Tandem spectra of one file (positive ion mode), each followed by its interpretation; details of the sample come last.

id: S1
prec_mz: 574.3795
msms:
- [89.0598, 93, "C4H9O2+"]
- [133.0862, 58, "C6H13O3+"]
- [143.1070, 999, "C8H15O2+"]
- [144.1084, 89]
- [145.1090, 24]
- [151.0067, 21]
- [177.1084, 37]
- [221.1378, 28]
- [275.1898, 31]
- [447.2256, 20]
- [539.2756, 23]
- [539.3285, 24]
- [557.3543, 258, "C26H53O12+"]
- [558.3632, 55]
- [559.3604, 28]
- [571.2498, 26]
- [571.3003, 21]
- [571.3574, 22]
- [572.2949, 22]
- [574.3799, 612, "C26H56NO12+ precursor"]
ID: Tentatively CCCCCC(=O)OCCOCCOCCOCCOCCOCCOCCOCCOCCOCCO (C26H52O12, [M+NH4]+). Likely class: Fatty Acyls. Confidence 0.69. RT = 261 s.
Candidates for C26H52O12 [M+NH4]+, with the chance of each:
  CCCCCC(=O)OCCOCCOCCOCCOCCOCCOCCOCCOCCOCCO 0.69
  CCC(C)(C)C(=O)OCCOCCOCCOCCOCCOCCOCCOCCOCCOCCO 0.04
  not listed 0.27

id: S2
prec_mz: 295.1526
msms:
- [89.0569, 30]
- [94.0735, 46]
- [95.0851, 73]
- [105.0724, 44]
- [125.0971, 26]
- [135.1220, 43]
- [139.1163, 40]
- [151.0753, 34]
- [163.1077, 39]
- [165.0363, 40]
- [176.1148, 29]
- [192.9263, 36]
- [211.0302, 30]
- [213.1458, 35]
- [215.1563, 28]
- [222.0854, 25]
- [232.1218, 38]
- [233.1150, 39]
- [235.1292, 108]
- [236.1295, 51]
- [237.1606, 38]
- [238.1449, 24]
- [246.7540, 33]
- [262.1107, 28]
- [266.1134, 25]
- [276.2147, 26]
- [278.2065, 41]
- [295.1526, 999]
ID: The ion is C14H24NaO5+. This scan alone may not settle the call. RT = 261 s

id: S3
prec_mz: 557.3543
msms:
- [89.0596, 171, "C4H9O2+"]
- [103.0660, 37]
- [117.0689, 44]
- [128.0810, 31]
- [133.0852, 147, "C6H13O3+"]
- [143.1074, 999, "C8H15O2+"]
- [144.1095, 119]
- [145.9164, 35]
- [149.0158, 30]
- [155.1015, 42]
- [166.0903, 30]
- [168.1087, 34]
- [177.1117, 95, "C8H17O4+"]
- [178.1260, 31]
- [187.0940, 42]
- [243.1552, 52]
- [244.1706, 31]
- [249.1648, 31]
- [262.1090, 44]
- [265.1558, 32]
- [275.1830, 48]
- [321.2640, 31]
- [427.2236, 34]
- [508.3238, 40]
- [521.2835, 33]
- [522.3273, 31]
- [531.9875, 31]
- [555.1992, 40]
ID: The ion is C26H53O12+. This scan alone may not settle the call. Confidence 0.92. RT = 261 s

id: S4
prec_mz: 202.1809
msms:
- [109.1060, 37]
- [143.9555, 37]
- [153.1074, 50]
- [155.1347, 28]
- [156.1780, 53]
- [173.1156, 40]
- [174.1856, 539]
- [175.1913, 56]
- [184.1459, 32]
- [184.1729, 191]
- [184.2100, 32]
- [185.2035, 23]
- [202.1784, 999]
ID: Precursor loses CO to 174.1856. Fragments with one fitting formula: 174.1856 C10H24NO+. RT = 261 s

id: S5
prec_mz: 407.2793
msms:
- [119.0865, 76, "C9H11+"]
- [145.1015, 66, "C11H13+"]
- [149.1320, 63, "C11H17+"]
- [155.0861, 53, "C12H11+"]
- [157.0976, 55]
- [161.1333, 86, "C12H17+"]
- [183.1162, 60, "C14H15+"]
- [187.1484, 56, "C14H19+"]
- [197.1362, 95]
- [201.1250, 56]
- [211.1475, 93]
- [213.1614, 116]
- [243.1388, 185]
- [253.1526, 74]
- [253.1963, 71]
- [271.1700, 53]
- [285.1858, 59]
- [307.2423, 162, "C23H31+"]
- [335.2329, 146]
- [343.2711, 72]
- [353.2491, 999, "C24H33O2+"]
- [354.2538, 232]
- [371.2580, 393, "C24H35O3+"]
- [372.2620, 91]
- [387.2500, 57]
- [389.2712, 523]
- [390.2727, 144]
- [407.2786, 160, "C24H39O5+ precursor"]
ID: Likely formula C24H38O5 ([M+H]+, ion C24H39O5+). This scan alone may not settle the call. Confidence 0.72. RT = 264 s

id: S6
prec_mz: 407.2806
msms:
- [95.0894, 58]
- [109.0642, 72, "C7H9O+"]
- [133.1018, 59, "C10H13+"]
- [134.1007, 80]
- [145.0983, 88]
- [164.9825, 57]
- [169.0998, 97]
- [185.1352, 61]
- [209.1391, 81, "C9H21O5+"]
- [211.1472, 57]
- [213.1644, 186, "C16H21+"]
- [231.1785, 92]
- [243.1380, 260]
- [245.1505, 57]
- [271.1715, 139]
- [295.2017, 77]
- [307.2445, 276]
- [308.2459, 61]
- [335.2366, 117, "C24H31O+"]
- [353.2479, 999, "C24H33O2+"]
- [354.2510, 273]
- [369.2516, 95]
- [371.2581, 500, "C24H35O3+"]
- [372.2628, 125]
- [387.2513, 57]
- [389.2674, 384]
- [390.2795, 111]
- [405.2689, 89]
ID: The ion is C24H39O5+. This scan alone may not settle the call. Confidence 0.95. RT = 265 s

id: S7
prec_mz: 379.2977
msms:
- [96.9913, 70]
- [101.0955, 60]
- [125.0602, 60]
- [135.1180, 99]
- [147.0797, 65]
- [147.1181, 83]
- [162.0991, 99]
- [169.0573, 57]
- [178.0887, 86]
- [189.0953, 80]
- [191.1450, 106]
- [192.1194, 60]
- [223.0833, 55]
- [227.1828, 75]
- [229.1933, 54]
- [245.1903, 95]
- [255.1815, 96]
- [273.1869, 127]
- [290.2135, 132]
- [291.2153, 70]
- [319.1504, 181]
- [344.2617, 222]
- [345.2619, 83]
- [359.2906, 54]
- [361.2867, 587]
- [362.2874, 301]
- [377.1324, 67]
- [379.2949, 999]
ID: Tentative composition C22H39N2O3+. This scan alone may not settle the call. RT = 266 s

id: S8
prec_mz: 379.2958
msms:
- [86.0999, 38]
- [109.1006, 36]
- [117.0732, 35]
- [129.0690, 57]
- [142.0794, 39]
- [147.0796, 74]
- [151.0724, 56]
- [163.0738, 80]
- [171.1154, 68]
- [173.0967, 46, "C12H13O+"]
- [175.1085, 34]
- [176.0688, 46]
- [185.0980, 52]
- [199.1144, 48]
- [227.1788, 79]
- [228.1863, 39]
- [255.1731, 49]
- [273.1860, 104]
- [290.2130, 89, "C18H28NO2+"]
- [343.2779, 47]
- [344.2626, 175]
- [345.2625, 66]
- [359.2774, 41]
- [361.2843, 940, "C22H37N2O2+"]
- [362.2548, 55]
- [362.2914, 118]
- [377.2826, 38]
- [379.2967, 999, "C22H39N2O3+ precursor"]
ID: Tentative composition C22H39N2O3+. Confidence 0.78. RT = 266 s

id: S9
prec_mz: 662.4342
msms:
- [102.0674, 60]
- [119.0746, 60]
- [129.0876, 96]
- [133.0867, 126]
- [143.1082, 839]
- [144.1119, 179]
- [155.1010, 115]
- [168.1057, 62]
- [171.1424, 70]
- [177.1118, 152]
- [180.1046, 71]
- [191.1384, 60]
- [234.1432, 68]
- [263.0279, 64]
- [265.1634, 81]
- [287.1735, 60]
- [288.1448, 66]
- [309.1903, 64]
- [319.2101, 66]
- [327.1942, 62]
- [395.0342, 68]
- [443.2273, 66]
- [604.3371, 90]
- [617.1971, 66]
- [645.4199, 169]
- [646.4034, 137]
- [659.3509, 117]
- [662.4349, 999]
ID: Tentative composition C30H64NO14+. Much of the strong signal is not assigned to this ion. RT = 266 s

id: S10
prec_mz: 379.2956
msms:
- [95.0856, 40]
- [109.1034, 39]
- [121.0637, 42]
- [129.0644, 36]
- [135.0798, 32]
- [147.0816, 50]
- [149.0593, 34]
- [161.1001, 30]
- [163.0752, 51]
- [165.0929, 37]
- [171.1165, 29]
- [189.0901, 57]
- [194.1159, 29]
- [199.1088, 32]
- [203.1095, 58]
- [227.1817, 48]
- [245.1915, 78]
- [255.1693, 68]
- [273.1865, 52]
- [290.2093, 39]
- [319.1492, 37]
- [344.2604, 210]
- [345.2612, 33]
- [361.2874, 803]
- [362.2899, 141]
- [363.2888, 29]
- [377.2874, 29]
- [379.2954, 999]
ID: Tentative composition C22H39N2O3+. This scan alone may not settle the call. RT = 267 s

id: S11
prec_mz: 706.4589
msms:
- [89.0600, 226, "C4H9O2+"]
- [133.0614, 50]
- [133.0853, 120, "C6H13O3+"]
- [143.1072, 999, "C8H15O2+"]
- [144.1132, 158]
- [145.1074, 49]
- [175.0956, 60]
- [177.1150, 109, "C11H15NO+•"]
- [243.1607, 80]
- [272.1250, 61]
- [339.1332, 49]
- [378.7412, 57]
- [408.7351, 59]
- [414.1954, 75]
- [433.9287, 71]
- [523.1937, 70]
- [559.3941, 50]
- [595.3423, 165]
- [613.0323, 57]
- [649.5845, 50]
- [678.5128, 50]
- [689.4246, 100]
- [690.4383, 80]
- [703.3871, 50]
- [703.8759, 57]
- [704.4056, 70]
- [704.9279, 101]
- [706.4589, 989, "C32H68NO15+ precursor"]
ID: Tentative composition C32H68NO15+. This scan alone may not settle the call. Confidence 0.80. RT = 267 s

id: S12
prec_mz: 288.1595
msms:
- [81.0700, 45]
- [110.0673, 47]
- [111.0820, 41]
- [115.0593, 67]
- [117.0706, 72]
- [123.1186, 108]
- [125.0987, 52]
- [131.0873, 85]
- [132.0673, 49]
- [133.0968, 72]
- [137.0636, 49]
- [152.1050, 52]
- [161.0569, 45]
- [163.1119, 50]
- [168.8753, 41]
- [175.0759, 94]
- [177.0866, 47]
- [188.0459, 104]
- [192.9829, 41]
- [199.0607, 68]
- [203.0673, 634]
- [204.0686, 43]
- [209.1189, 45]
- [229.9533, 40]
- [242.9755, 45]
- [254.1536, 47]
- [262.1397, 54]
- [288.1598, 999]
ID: The ion is C17H22NO3+. RT = 267 s

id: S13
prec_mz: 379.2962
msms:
- [81.0684, 26]
- [121.0670, 19]
- [123.1168, 30]
- [129.0674, 20]
- [135.0819, 24]
- [136.0891, 20]
- [147.0825, 64]
- [151.0773, 80]
- [163.0774, 26]
- [167.0896, 22]
- [171.1154, 28]
- [175.0759, 55, "C11H11O2+"]
- [175.1135, 29]
- [185.0947, 23]
- [203.1073, 31]
- [211.1472, 25]
- [227.1803, 43]
- [229.1969, 22]
- [245.1890, 139]
- [255.1760, 35]
- [273.1866, 72]
- [290.2145, 43]
- [344.2598, 162, "C22H34NO2+"]
- [345.2582, 20]
- [361.2847, 849, "C22H37N2O2+"]
- [362.2909, 137]
- [363.2904, 24]
- [379.2960, 999, "C22H39N2O3+ precursor"]
ID: Tentative composition C22H39N2O3+. This scan alone may not settle the call. Confidence 0.78. RT = 268 s

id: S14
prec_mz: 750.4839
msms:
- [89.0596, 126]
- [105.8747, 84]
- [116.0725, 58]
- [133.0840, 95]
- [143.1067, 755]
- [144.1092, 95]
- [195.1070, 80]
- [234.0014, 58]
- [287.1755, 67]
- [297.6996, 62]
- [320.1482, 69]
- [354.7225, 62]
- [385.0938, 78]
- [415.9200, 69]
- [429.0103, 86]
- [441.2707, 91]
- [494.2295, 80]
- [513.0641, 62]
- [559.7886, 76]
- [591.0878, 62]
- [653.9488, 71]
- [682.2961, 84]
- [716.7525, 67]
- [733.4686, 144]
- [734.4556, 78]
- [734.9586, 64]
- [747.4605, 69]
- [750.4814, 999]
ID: Fragments with one fitting formula: 89.0596 C4H9O2+. RT = 269 s

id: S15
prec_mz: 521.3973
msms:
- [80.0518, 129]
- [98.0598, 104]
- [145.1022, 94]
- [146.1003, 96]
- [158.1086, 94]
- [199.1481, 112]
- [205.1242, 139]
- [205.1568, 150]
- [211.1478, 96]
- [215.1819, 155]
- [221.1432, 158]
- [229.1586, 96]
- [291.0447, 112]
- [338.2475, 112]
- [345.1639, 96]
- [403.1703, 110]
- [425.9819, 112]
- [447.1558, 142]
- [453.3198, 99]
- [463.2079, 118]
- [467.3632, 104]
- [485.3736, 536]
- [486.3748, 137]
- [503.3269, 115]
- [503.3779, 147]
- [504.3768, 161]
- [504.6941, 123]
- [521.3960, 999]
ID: Tentative composition C30H53N2O5+. This scan alone may not settle the call. RT = 269 s

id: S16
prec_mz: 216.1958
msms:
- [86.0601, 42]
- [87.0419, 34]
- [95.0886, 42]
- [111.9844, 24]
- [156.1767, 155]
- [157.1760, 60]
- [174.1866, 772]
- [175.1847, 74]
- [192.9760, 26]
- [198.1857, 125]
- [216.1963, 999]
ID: The ion is C12H26NO2+. This scan alone may not settle the call. RT = 270 s

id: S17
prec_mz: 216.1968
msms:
- [85.9384, 31]
- [87.0448, 37, "C4H7O2+"]
- [93.0719, 32]
- [109.0986, 31]
- [133.0402, 38]
- [136.9056, 42]
- [151.1493, 37, "C11H19+"]
- [154.0829, 23]
- [156.1742, 148, "C10H22N+"]
- [157.1828, 56]
- [167.0222, 23]
- [174.1602, 32]
- [174.1852, 699, "C10H24NO+"]
- [175.1914, 151]
- [198.1839, 151]
- [199.1299, 38]
- [210.0783, 28]
- [216.1951, 999, "C12H26NO2+ precursor"]
ID: Likely formula C12H25NO2 ([M+H]+, ion C12H26NO2+). This scan alone may not settle the call. Confidence 0.87. RT = 271 s.
Candidates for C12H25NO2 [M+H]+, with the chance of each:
  CC(=O)NCCCCCCCCCCO (in silico) 0.08
  CCCCCCCCN(CCO)C(C)=O (in silico) 0.05
  not listed 0.87

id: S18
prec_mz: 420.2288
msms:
- [97.1025, 34]
- [130.0677, 157]
- [131.0695, 23]
- [143.1048, 26]
- [148.0798, 24]
- [149.0151, 32]
- [166.0859, 214, "C9H12NO2+"]
- [180.0974, 76]
- [207.0880, 38]
- [220.1041, 31]
- [222.1127, 22]
- [235.1227, 81, "C16H15N2+"]
- [245.0568, 23]
- [249.1383, 39]
- [255.1471, 26]
- [280.1214, 140, "C17H16N2O2+•"]
- [291.1709, 173, "C16H23N2O3+"]
- [294.9813, 25]
- [295.1439, 999, "C18H19N2O2+"]
- [296.1501, 150]
- [297.1443, 24]
- [303.1710, 52, "C17H23N2O3+"]
- [304.1768, 65]
- [305.1736, 24]
- [358.6784, 24]
- [370.0968, 25]
- [377.0197, 33]
- [400.2631, 25]
ID: Tentative composition C25H30N3O3+. Confidence 0.61. RT = 272 s

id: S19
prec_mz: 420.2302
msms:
- [112.0397, 33]
- [118.0881, 41]
- [124.0738, 40]
- [130.0650, 259, "C9H8N+"]
- [143.1088, 103]
- [166.0866, 319, "C9H12NO2+"]
- [171.0275, 31]
- [180.0988, 39]
- [194.9858, 38]
- [221.1114, 61]
- [222.1216, 33]
- [235.1220, 67]
- [237.1323, 45]
- [249.1419, 66]
- [277.1329, 52, "C18H17N2O+"]
- [280.1285, 70]
- [281.1184, 36]
- [291.1703, 235, "C16H23N2O3+"]
- [292.1815, 43, "C19H22N3+"]
- [295.1451, 999, "C18H19N2O2+"]
- [296.1479, 392]
- [303.1687, 46]
- [310.1668, 32]
- [381.2034, 35]
- [395.2191, 38]
- [401.2913, 45]
- [418.1525, 38]
- [418.3356, 38]
ID: Likely formula C25H29N3O3 ([M+H]+, ion C25H30N3O3+). This scan alone may not settle the call. Confidence 0.71. RT = 272 s

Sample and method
Organism: Homo sapiens
Mass spectrometer: maXis impact HD
Preparation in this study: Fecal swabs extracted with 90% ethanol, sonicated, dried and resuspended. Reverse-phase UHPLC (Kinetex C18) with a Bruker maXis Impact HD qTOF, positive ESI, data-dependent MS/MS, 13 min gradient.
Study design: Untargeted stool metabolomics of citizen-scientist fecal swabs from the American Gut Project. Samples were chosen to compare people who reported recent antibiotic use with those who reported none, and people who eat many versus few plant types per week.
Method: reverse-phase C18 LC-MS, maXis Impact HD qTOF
Extract: 90% ethanol-water
Material: stool (fecal swab)
Data set: American Gut Phase 1 - Metabolomics
MassIVE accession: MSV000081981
